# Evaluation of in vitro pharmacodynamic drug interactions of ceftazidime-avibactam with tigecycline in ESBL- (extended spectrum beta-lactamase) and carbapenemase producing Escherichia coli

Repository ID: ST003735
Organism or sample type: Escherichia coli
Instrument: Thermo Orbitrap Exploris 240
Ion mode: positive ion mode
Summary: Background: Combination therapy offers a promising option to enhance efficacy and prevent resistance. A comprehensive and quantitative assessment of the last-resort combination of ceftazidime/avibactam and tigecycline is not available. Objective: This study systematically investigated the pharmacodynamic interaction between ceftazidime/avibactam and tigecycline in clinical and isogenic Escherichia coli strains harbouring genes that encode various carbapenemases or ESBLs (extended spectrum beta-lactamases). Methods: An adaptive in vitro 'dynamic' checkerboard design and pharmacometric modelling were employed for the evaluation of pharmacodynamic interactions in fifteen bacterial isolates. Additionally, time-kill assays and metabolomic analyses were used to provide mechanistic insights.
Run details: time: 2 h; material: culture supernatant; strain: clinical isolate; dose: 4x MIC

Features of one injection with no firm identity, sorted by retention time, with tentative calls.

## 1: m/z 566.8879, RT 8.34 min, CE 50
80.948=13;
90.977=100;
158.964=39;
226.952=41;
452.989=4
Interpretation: Reads as inorganic or metal-containing ion. (p = 0.80)

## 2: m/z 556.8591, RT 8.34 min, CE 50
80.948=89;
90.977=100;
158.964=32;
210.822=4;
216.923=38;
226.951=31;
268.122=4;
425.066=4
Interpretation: Reads as inorganic or metal-containing ion. (p = 0.80)

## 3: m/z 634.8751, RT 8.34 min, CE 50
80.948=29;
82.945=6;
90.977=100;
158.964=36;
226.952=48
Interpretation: Reads as inorganic or metal-containing ion. (p = 0.80)

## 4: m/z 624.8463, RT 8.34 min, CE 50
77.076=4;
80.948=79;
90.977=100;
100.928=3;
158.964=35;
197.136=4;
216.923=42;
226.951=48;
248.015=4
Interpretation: Reads as inorganic or metal-containing ion. (p = 0.80)

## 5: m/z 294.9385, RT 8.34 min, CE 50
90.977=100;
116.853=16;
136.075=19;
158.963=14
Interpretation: Reads as inorganic or metal-containing ion. (p = 0.65)

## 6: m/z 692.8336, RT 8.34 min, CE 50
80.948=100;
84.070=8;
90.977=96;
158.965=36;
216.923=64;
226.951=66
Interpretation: Reads as inorganic or metal-containing ion. (p = 0.80)

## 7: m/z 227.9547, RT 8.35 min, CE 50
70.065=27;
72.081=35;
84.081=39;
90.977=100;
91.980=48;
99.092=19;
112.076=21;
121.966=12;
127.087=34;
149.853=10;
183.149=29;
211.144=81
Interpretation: Reads as inorganic or metal-containing ion. This scan alone may not settle the call. (p = 0.78)

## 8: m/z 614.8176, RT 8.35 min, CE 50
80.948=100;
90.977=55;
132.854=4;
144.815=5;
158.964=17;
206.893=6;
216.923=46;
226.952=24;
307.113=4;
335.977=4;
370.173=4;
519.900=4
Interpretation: Reads as inorganic or metal-containing ion. (p = 0.80)

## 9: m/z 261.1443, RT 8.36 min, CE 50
82.945=3;
84.044=9 <C4H6NO+>;
86.096=100 <C5H12N+>;
102.055=3;
130.050=5 <C5H8NO3+>;
148.061=11 <C5H10NO4+>
Interpretation: [M+H]+ of C11H20N2O5; probably Leu-Glu, CC(C)CC(N)C(=O)NC(CCC(=O)O)C(=O)O or a near isomer. (p = 0.88).
Chance of each structure for C11H20N2O5 [M+H]+: Leu-Glu, CC(C)CC(N)C(=O)NC(CCC(=O)O)C(=O)O 88%; something else 12%

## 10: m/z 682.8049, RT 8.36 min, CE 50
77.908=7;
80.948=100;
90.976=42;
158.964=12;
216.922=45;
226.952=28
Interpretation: Reads as inorganic or metal-containing ion. (p = 0.80)

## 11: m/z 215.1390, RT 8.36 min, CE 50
70.065=100 <C4H8N+>;
72.081=2;
116.070=2;
215.140=2 <C10H19N2O3+ (precursor)>
Interpretation: [M+H]+ of C10H18N2O3; probably H-Pro-Val-OH, CC(C)C(NC(=O)C1CCCN1)C(=O)O or a near isomer. (p = 0.78).
Chance of each structure for C10H18N2O3 [M+H]+: H-Pro-Val-OH, CC(C)C(NC(=O)C1CCCN1)C(=O)O 78%; something else 22%

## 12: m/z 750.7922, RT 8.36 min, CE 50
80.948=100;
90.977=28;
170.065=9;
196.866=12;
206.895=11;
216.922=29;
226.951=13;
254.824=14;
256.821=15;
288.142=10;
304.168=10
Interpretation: Reads as salt cluster ion (C9H9O18Cl2Na12+). (p = 0.92)

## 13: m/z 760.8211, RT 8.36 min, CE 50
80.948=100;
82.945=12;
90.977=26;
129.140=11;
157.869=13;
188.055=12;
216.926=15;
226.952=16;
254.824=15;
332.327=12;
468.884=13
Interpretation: Reads as salt cluster ion (C10H10O20ClNa12+). (p = 0.76)

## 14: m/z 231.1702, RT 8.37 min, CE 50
55.054=18 <C4H7+>;
69.070=9 <C5H9+>;
72.081=100 <C4H10N+>;
74.060=3;
85.040=5 <C3H5N2O+>;
85.084=4;
86.096=87 <C5H12N+>;
141.066=3;
142.069=3;
170.100=8;
214.126=12;
217.860=3
Interpretation: Tentatively ValylIsoleucine, CCC(C)C(NC(=O)C(N)C(C)C)C(=O)O or a related isomer (C11H22N2O3, [M+H]+). (p = 0.54)

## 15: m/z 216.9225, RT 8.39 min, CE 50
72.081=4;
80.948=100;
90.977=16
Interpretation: Reads as salt cluster ion (C2H2O4ClNa4+). (p = 0.97)
